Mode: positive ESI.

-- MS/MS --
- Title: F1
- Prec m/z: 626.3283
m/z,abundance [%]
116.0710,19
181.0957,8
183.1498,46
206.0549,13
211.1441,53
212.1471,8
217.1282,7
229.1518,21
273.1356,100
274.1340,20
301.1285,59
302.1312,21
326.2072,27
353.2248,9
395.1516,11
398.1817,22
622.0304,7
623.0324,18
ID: C31H44N7O7+; most likely C31H43N7O7 as [M+H]+. No structure assigned. Confidence 0.81. Retention 4.8 min.
Peaks:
- 395.1516: C23H23O6+
- 211.1441: C11H19N2O2+
- 206.0549: C9H8N3O3+
- 183.1498: C10H19N2O+
- 116.0710: C5H10NO2+

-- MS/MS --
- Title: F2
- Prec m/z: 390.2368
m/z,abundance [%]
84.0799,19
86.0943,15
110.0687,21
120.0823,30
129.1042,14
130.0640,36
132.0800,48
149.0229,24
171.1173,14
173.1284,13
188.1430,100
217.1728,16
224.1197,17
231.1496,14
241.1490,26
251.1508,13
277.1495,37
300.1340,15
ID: Ion formula probably C21H32N3O4+. This scan alone may not settle the call. Confidence 0.75. Retention 4.6 min.
Peaks:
- 231.1496: C14H19N2O+
- 188.1430: C13H18N+
- 173.1284: C8H17N2O2+
- 171.1173: C13H15+
- 149.0229: C8H5O3+
- 132.0800: C9H10N+
- 130.0640: C9H8N+
- 129.1042: C6H13N2O+
- 120.0823: C8H10N+
- 84.0799: C5H10N+

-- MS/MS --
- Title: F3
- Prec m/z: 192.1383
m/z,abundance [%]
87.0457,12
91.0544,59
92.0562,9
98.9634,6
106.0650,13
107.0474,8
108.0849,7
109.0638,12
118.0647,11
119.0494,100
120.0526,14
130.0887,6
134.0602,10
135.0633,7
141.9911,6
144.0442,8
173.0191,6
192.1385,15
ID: Tentatively DEET, CCN(CC)C(=O)c1cccc(C)c1 (C12H17NO, [M+H]+). Class: Benzene and substituted derivatives. Confidence 0.56. Retention 4.8 min.
Peaks:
- 192.1385: C12H18NO+ precursor
- 134.0602: C8H8NO+ (C4H10 lost)
- 119.0494: C8H7O+ (C4H11N lost)
- 118.0647: C8H8N+ (C4H10O lost)
- 109.0638: C7H9O+ (C5H9N lost)
- 107.0474: C7H7O+ (C5H11N lost)
- 106.0650: C7H8N+ (C5H10O lost)
- 91.0544: C7H7+
Possible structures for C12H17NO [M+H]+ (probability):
- DEET, CCN(CC)C(=O)c1cccc(C)c1, p=56%
- N,N-diethyl-2-methylbenzamide, CCN(CC)C(=O)c1ccccc1C, p=3%
- N,N-diethyl-4-methylbenzamide, CCN(CC)C(=O)c1ccc(C)cc1, p=3%
- other, p=38%

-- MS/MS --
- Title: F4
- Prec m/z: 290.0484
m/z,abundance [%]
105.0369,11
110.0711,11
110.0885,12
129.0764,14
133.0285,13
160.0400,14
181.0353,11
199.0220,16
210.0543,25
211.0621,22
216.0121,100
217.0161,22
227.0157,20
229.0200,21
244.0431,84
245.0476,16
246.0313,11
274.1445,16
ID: C14H12NO4S+; most likely C14H11NO4S as [M+H]+. No structure assigned. This scan alone may not settle the call. Confidence 0.86. Retention 4.8 min.
Peaks:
- 244.0431: C13H10NO2S+ (CH2O2 lost)
- 227.0157: C13H7O2S+ (CH5NO2 lost)
- 216.0121: C11H6NO2S+ (C3H6O2 lost)
- 210.0543: C13H8NO2+ (CH4O2S lost)
- 199.0220: C12H7OS+ (C2H5NO3 lost)
- 160.0400: C9H6NO2+
- 133.0285: C8H5O2+
Possible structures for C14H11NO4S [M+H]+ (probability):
- O=C1C2=C(SCCC(C(=O)O)N2)C(=O)c2ccccc21 (in silico), p=16%
- other, p=84%

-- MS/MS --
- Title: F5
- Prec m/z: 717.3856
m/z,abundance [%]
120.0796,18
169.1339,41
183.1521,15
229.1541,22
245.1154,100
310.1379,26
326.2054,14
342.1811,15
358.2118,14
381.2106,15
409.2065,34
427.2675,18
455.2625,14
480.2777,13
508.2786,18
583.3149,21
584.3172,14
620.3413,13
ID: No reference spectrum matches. Formula: undetermined. Retention 4.5 min.

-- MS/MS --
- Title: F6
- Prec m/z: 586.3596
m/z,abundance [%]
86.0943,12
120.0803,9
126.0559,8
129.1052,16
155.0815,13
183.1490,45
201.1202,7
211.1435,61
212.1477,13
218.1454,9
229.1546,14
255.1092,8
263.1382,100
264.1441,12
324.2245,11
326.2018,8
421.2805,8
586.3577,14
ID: Ion formula probably C31H48N5O6+. Confidence 0.57. Retention 4.2 min.
Peaks:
- 586.3577: C31H48N5O6+ precursor
- 326.2018: C11H28N5O6+
- 324.2245: C12H30N5O5+
- 255.1092: C10H15N4O4+
- 229.1546: C11H21N2O3+
- 211.1435: C11H19N2O2+
- 183.1490: C10H19N2O+
- 155.0815: C7H11N2O2+
- 126.0559: C6H8NO2+
- 120.0803: C8H10N+
Possible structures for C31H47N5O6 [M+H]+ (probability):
- CC(C)CC(N)C(=O)N1CCCC1C(=O)NC(CC(C)C)C(=O)N1CCCC1C(=O)NC(Cc1ccccc1)C(=O)O, p=10%
- CCC(C)C(NC(=O)C1CCCN1C(=O)C(N)CC(C)C)C(=O)N1CCCC1C(=O)NC(Cc1ccccc1)C(=O)O (in silico), p=8%
- other, p=82%

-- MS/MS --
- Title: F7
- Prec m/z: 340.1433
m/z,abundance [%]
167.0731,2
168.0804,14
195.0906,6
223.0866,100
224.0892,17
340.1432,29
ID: Ion formula probably C22H18N3O+. Confidence 0.65. Retention 4.6 min.
Peaks:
- 340.1432: C22H18N3O+ precursor
- 223.0866: C14H11N2O+
- 195.0906: C13H11N2+
- 168.0804: C12H10N+
Possible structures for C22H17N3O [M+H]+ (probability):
- Lysiformine, Oc1cnc(Cc2c[nH]c3ccccc23)cc1-c1c[nH]c2ccccc12, p=46%
- other, p=54%

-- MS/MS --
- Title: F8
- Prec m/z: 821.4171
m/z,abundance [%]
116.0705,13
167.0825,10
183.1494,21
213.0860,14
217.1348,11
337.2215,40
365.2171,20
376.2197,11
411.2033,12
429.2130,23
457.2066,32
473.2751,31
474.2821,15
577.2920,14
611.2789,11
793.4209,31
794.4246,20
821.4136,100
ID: C41H57N8O10+; most likely C41H56N8O10 as [M+H]+. No structure assigned. Confidence 0.76. Retention 4.6 min.
Peaks:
- 821.4136: C41H57N8O10+ precursor
- 793.4209: C40H57N8O9+ (CO lost)
- 217.1348: C13H17N2O+
- 183.1494: C10H19N2O+
- 167.0825: C8H11N2O2+
- 116.0705: C5H10NO2+

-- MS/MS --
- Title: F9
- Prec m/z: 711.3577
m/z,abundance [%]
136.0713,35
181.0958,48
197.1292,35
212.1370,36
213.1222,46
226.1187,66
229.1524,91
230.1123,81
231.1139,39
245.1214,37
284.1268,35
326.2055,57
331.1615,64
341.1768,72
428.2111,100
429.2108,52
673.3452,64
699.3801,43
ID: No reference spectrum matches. Formula: undetermined. Retention 4.3 min.

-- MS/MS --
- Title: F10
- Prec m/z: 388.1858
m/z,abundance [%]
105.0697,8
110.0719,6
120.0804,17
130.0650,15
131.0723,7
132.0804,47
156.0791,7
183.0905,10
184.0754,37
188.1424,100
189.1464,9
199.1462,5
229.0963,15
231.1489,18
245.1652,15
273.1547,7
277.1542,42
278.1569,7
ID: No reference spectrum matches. Formula candidates: C20H26N3O5+, score 0.51. The first would be C20H25N3O5 as [M+H]+. Under C20H26N3O5+: peaks explained: 277.1542 C15H21N2O3+, 245.1652 C15H21N2O+, 231.1489 C14H19N2O+, 229.0963 C13H13N2O2+, 188.1424 C13H18N+, 184.0754 C12H10NO+, 183.0905 C12H11N2+, 156.0791 C11H10N+, 132.0804 C9H10N+, 130.0650 C9H8N+, 120.0804 C8H10N+, 110.0719 C5H8N3+, 105.0697 C8H9+. Retention 4.3 min.

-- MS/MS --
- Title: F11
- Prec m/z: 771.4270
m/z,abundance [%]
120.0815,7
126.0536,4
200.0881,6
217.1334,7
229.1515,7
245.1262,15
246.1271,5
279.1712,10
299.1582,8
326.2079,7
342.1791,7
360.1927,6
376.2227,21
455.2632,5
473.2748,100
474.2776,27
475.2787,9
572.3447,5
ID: Ion formula probably C39H59N6O10+. Confidence 0.65. Retention 4.8 min.
Peaks:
- 279.1712: C15H23N2O3+
- 217.1334: C13H17N2O+
- 200.0881: C4H14N3O6+
- 120.0815: C8H10N+

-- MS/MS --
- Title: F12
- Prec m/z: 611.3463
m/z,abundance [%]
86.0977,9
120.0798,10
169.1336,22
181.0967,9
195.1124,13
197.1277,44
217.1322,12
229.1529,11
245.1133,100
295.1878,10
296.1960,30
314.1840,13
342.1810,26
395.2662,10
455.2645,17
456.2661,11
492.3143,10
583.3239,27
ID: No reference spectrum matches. Formula: undetermined. Low-mass fragments fit 86.0977 C5H12N+. Retention 4.2 min.

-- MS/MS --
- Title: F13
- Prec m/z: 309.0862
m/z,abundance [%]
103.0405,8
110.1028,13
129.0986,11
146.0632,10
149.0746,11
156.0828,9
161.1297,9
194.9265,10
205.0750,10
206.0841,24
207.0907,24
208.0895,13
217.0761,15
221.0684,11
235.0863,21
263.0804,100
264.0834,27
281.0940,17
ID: Ion formula probably C17H13N2O4+. Confidence 0.66. Retention 4.3 min.
Peaks:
- 281.0940: C16H13N2O3+ (CO lost)
- 263.0804: C16H11N2O2+ (CH2O2 lost)
- 235.0863: C15H11N2O+ (C2H2O3 lost)
- 217.0761: C15H9N2+ (C2H4O4 lost)
- 207.0907: C14H11N2+
- 205.0750: C14H9N2+
Possible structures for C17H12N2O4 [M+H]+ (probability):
- Flazin, O=C(O)c1cc2c([nH]c3ccccc32)c(-c2ccc(CO)o2)n1, p=50%
- other, p=50%

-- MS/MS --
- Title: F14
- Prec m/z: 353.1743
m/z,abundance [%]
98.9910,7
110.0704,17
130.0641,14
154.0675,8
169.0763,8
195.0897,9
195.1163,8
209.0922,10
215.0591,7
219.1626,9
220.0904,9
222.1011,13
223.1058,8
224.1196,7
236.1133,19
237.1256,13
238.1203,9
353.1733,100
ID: Ion formula probably C23H21N4+. This scan alone may not settle the call. Retention 4.7 min.

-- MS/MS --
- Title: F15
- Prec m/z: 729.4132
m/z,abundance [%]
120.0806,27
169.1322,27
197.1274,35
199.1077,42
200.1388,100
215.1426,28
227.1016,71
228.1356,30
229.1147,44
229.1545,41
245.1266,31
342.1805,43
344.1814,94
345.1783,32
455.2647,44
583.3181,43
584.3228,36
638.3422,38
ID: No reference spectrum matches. Formula: undetermined. Retention 4.6 min.

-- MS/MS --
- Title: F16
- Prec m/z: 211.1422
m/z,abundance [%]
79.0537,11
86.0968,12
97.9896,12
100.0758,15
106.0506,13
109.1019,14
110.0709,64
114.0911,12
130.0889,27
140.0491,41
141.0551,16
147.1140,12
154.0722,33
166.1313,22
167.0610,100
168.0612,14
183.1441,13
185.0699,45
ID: Composition C11H19N2O2+; not identified further. This scan alone may not settle the call. Much of the strong signal is not assigned to this ion. Retention 4.6 min.

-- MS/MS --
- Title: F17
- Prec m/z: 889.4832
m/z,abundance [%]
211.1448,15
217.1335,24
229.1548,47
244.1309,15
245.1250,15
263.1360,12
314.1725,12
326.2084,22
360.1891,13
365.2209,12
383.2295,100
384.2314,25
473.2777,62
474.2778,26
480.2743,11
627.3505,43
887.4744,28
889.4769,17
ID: Ion formula probably C46H65N8O10+. Confidence 0.59. Retention 4.2 min.
Peaks:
- 217.1335: C13H17N2O+
- 211.1448: C11H19N2O2+
Possible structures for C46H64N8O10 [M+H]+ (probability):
- CCC(C)C(NC(=O)C1CCCN1C(=O)CNC(=O)C1CCCN1C(=O)C(Cc1ccccc1)NC(=O)C1CCCN1C(=O)C(Cc1ccc(O)cc1)NC(=O)C(N)C(C)C)C(=O)O, p=9%
- Nostophycin, CCC(C)C1NC(=O)C(Cc2ccccc2)NC(=O)C2CCCN2C(=O)CNC(=O)C(CCC(N)=O)NC(=O)C(O)C(CC(O)CCCc2ccccc2)NC(=O)C2CCCN2C1=O, p=3%
- other, p=88%

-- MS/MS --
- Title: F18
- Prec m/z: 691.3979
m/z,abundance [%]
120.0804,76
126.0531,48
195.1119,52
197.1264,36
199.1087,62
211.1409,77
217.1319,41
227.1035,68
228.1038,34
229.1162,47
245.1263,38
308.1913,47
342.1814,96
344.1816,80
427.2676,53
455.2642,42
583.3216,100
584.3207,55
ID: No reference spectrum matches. Formula: undetermined. Retention 4.6 min.

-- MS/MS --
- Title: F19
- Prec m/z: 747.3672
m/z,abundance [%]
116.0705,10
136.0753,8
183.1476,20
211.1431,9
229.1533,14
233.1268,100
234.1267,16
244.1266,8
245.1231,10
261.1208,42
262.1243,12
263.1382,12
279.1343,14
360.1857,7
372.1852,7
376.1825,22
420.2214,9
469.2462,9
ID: C39H51N6O9+; most likely C39H50N6O9 as [M+H]+. No structure assigned. Class: Polypeptides. This scan alone may not settle the call. Confidence 0.88. Retention 4.4 min.
Peaks:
- 234.1267: C17H16N+
- 229.1533: C11H21N2O3+
- 211.1431: C11H19N2O2+
- 136.0753: C8H10NO+
- 116.0705: C5H10NO2+

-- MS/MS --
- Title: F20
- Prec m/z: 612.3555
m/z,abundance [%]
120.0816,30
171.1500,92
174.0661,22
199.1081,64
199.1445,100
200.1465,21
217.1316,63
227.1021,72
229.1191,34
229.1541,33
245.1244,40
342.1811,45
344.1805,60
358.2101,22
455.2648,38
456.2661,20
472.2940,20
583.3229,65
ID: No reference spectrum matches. Formula: undetermined. Retention 4.3 min.

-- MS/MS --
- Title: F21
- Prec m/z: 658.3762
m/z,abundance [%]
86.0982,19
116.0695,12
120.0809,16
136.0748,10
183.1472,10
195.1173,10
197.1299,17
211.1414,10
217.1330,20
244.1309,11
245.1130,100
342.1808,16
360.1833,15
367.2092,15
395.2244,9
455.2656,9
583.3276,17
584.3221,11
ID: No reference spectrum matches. Formula: undetermined. Low-mass fragments fit 116.0695 C5H10NO2+, 86.0982 C5H12N+. Retention 4.5 min.

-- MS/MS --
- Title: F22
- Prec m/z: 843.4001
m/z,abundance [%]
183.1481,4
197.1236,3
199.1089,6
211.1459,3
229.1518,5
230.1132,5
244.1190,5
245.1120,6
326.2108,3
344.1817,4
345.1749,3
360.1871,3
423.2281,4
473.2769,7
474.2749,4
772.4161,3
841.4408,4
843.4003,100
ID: Ion formula probably C41H56N8NaO10+. This ion alone may not settle the call. Confidence 0.73. Retention 4.5 min.

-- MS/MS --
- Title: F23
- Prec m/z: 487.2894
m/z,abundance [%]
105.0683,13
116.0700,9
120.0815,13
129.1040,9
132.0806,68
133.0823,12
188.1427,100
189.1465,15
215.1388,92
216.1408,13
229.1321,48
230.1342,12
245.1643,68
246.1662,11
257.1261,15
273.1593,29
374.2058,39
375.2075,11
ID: C26H39N4O5+; most likely C26H38N4O5 as [M+H]+. No structure assigned. Confidence 0.75. Retention 4.3 min.
Peaks:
- 374.2058: C20H28N3O4+
- 273.1593: C16H21N2O2+
- 245.1643: C15H21N2O+
- 215.1388: C10H19N2O3+
- 188.1427: C13H18N+
- 132.0806: C9H10N+
- 129.1040: C6H13N2O+
- 120.0815: C8H10N+
- 116.0700: C5H10NO2+
- 105.0683: C8H9+

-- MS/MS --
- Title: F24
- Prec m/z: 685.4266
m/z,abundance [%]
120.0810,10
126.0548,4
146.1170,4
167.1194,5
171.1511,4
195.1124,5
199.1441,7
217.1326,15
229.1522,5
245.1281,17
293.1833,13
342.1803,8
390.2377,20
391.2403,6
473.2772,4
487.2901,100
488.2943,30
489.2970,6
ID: C36H57N6O7+; most likely C36H56N6O7 as [M+H]+. No structure assigned. This scan alone may not settle the call. Confidence 0.72. Retention 4.5 min.
Peaks:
- 245.1281: C14H17N2O2+
- 229.1522: C11H21N2O3+
- 217.1326: C13H17N2O+
- 199.1441: C10H19N2O2+
- 195.1124: C10H15N2O2+
- 167.1194: C9H15N2O+
- 146.1170: C7H16NO2+
- 126.0548: C6H8NO2+
- 120.0810: C8H10N+

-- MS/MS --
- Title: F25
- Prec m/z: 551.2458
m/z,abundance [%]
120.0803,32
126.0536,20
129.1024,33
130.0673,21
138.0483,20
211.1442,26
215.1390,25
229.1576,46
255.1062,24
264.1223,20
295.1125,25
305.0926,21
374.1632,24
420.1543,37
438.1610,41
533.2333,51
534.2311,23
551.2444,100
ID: C27H36N4NaO7+; most likely C27H36N4O7 as [M+Na]+. No structure assigned. This scan alone may not settle the call. Confidence 0.78. Retention 4.5 min.
Peaks:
- 551.2444: C27H36N4NaO7+ precursor
- 533.2333: C27H34N4NaO6+ (H2O lost)
- 438.1610: C21H25N3NaO6+
- 129.1024: C6H13N2O+

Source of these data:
Source given for the study: environmental samples
Instrument: maXis
Preparation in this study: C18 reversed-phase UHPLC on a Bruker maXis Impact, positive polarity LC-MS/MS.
Setting: cave
Material: bacterial isolate
Data set: Cave Bacteria Metabolic Profiling
